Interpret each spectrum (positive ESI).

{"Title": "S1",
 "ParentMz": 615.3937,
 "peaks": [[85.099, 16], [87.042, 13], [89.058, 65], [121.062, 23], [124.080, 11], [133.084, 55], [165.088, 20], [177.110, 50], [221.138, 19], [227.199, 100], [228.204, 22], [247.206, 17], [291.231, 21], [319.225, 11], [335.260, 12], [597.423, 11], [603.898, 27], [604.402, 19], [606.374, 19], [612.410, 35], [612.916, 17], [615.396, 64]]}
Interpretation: Best ion formula, uncertain: C29H59O13+. A better scan would help confirm this. Observed at 379 s.

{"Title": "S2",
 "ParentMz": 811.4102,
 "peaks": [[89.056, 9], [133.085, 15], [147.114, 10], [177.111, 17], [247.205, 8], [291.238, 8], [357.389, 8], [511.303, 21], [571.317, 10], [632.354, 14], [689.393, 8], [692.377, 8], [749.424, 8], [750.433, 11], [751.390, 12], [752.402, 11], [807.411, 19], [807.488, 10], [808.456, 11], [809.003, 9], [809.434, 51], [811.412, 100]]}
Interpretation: Best ion formula, uncertain: C39H64NaO16+. A better scan would help confirm this. Observed at 392 s.

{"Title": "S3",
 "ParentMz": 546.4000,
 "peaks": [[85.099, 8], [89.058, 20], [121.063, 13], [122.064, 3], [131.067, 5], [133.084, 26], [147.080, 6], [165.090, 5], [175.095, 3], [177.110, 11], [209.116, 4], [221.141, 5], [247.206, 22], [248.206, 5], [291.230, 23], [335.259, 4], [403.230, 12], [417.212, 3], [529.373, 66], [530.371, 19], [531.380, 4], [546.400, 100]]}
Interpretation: Best ion formula, uncertain: C29H56NO8+. Confidence 0.89. Observed at 388 s.
Peak formulas, by exact mass: 147.080 C10H11O+; 165.090 C10H13O2+; 209.116 C12H17O3+; 247.206 C17H27O+; 291.230 C19H31O2+; 403.230 C20H35O8+; 529.373 C29H53O8+ (loss of NH3); 530.371 C28H52NO8+ (loss of CH4); 546.400 precursor

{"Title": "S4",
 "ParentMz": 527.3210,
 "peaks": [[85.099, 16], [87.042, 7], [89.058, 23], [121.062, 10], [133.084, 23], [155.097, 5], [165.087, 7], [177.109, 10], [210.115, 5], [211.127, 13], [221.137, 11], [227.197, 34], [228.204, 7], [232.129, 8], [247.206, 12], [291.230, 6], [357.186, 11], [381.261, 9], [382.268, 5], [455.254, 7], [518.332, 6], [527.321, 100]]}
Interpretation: Composition C26H48NaO9+; not identified further. A better scan would help confirm this. Observed at 381 s.

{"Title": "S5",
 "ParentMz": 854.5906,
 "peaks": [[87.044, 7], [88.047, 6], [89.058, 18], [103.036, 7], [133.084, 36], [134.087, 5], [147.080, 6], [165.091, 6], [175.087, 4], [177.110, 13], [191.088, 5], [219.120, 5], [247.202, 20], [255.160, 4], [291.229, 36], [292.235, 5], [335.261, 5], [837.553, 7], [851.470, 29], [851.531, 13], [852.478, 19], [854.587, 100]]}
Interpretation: By mass alone: 87.044 C4H7O2+. No confident formula. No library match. Observed at 383 s.

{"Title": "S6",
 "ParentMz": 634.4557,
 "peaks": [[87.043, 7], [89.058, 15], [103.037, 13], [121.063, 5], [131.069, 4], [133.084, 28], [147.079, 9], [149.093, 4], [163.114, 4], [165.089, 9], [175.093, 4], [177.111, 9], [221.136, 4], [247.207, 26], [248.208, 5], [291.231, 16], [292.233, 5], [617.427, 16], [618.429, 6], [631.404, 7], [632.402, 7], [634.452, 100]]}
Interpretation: Composition C33H64NO10+; not identified further. A better scan would help confirm this. Observed at 385 s.

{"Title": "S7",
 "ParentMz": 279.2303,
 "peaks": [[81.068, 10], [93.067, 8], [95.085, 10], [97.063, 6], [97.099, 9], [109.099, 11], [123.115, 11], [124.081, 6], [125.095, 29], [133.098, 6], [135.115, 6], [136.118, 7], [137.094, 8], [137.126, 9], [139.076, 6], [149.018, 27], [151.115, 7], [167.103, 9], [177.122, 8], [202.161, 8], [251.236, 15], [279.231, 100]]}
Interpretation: Composition C18H31O2+; not identified further. A better scan would help confirm this. Observed at 380 s.

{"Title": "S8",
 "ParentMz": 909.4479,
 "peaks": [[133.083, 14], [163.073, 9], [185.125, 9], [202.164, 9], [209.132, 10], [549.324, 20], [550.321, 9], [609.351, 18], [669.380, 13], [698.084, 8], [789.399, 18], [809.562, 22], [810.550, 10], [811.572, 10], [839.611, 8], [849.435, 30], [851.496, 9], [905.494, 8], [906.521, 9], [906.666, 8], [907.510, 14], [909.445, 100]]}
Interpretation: Best ion formula, uncertain: C44H70NaO18+. A better scan would help confirm this. Observed at 395 s.

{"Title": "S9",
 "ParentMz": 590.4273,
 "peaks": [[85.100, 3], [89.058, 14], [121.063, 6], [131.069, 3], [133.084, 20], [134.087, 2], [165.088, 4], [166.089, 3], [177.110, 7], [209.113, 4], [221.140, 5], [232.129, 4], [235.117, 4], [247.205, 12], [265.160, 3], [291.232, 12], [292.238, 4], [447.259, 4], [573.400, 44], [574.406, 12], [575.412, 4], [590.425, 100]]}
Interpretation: Tentatively CCCCCCCCCc1ccc(OCCOCCOCCOCCOCCOCCOCCOCCO)cc1 or a related isomer (C31H56O9, [M+NH4]+). Confidence 0.50. Observed at 385 s.
Peak formulas, by exact mass: 85.100 C6H13+; 235.117 C10H19O6+; 247.205 C17H27O+; 291.232 C19H31O2+; 447.259 C22H39O9+; 573.400 C31H57O9+ (loss of NH3); 590.425 precursor
Chance of each structure for C31H56O9 [M+NH4]+: 0.19 CCCCCCC(C)(C)c1ccc(OCCOCCOCCOCCOCCOCCOCCOCCO)cc1; 0.18 CCCCCCCCCc1ccc(OCCOCCOCCOCCOCCOCCOCCOCCO)cc1; 0.63 not listed

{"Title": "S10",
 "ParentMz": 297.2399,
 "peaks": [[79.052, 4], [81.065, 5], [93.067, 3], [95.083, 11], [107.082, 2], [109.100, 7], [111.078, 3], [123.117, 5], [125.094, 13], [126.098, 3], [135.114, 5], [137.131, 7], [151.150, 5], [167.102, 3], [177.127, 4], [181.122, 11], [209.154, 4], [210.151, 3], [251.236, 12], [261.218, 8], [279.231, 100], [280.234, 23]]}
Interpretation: Best ion formula, uncertain: C16H34NaO3+. Another ion of the same compound would help confirm this. Observed at 380 s.

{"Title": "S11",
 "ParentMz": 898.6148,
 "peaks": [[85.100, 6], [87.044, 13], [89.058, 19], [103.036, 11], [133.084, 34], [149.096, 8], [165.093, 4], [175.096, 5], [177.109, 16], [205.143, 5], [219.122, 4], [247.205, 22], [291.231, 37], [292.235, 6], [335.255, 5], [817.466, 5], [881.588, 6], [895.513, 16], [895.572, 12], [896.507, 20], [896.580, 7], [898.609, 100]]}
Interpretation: Best ion formula, uncertain: C45H88NO16+. A better scan would help confirm this. Observed at 382 s.

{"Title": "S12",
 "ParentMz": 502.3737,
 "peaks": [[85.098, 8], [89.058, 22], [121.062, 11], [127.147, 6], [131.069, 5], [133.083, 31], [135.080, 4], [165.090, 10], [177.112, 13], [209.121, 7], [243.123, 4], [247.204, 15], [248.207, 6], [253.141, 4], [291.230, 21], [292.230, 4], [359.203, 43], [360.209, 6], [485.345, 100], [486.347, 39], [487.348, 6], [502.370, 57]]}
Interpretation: Best ion formula, uncertain: C27H52NO7+. A better scan would help confirm this. Confidence 0.82. Observed at 389 s.
Peak formulas, by exact mass: 127.147 C9H19+; 165.090 C10H13O2+; 247.204 C17H27O+; 359.203 C18H31O7+; 485.345 C27H49O7+ (loss of NH3); 502.370 precursor
Chance of each structure for C27H48O7 [M+NH4]+: 0.27 CCCCCCCCCc1ccc(OCCOCCOCCOCCOCCOCCO)cc1; 0.21 CCCCCCCCCc1ccccc1OCCOCCOCCOCCOCCOCCO; 0.52 not listed

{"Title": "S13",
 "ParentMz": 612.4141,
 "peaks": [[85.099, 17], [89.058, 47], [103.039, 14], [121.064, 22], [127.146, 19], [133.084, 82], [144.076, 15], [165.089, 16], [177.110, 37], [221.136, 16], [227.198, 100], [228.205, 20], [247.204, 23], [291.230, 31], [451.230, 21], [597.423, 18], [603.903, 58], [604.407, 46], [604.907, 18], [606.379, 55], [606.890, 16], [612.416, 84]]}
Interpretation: By mass alone: 103.039 C4H7O3+. No confident formula. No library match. Observed at 379 s.

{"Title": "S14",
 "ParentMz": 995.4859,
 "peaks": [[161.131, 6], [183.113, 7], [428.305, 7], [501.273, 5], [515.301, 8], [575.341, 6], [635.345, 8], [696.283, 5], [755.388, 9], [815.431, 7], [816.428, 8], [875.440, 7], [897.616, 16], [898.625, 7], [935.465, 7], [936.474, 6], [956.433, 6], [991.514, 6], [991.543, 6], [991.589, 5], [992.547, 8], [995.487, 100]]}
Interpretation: Best ion formula, uncertain: C48H76NaO20+. A better scan would help confirm this. Confidence 0.78. Observed at 395 s.
Peak formulas, by exact mass: 515.301 C30H43O7+; 935.465 C48H71O18+ (loss of H5NaO2); 936.474 C48H72O18+•; 995.487 precursor

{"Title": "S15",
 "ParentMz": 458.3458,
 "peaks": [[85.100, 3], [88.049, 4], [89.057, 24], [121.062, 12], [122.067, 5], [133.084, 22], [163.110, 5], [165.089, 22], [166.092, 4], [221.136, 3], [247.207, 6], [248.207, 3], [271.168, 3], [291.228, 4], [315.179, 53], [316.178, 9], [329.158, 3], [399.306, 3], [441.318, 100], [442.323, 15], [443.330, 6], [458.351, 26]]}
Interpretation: C25H48NO6+; most likely C25H44O6 as [M+NH4]+. No structure assigned. A better scan would help confirm this. Confidence 0.86. Observed at 390 s.
Peak formulas, by exact mass: 315.179 C16H27O6+; 441.318 C25H45O6+ (loss of NH3); 458.351 precursor
Chance of each structure for C25H44O6 [M+NH4]+: 0.34 CCCCCCC(C)(C)c1ccc(OCCOCCOCCOCCOCCO)cc1; 0.04 CCCCCCCCCc1ccc(OCCOCCOCCOCCOCCO)cc1; 0.03 CCCCCC(C)(CC)c1ccc(OCCOCCOCCOCCOCCO)cc1; 0.59 not listed

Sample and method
Organism or sample type: Homo sapiens
Mass spectrometer: maXis
Study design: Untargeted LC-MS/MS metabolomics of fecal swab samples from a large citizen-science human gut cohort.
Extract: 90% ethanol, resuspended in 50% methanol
Material: feces
Clinical group: unhealthy (not otherwise specified)
Study: AmericanGut3K dataset
MassIVE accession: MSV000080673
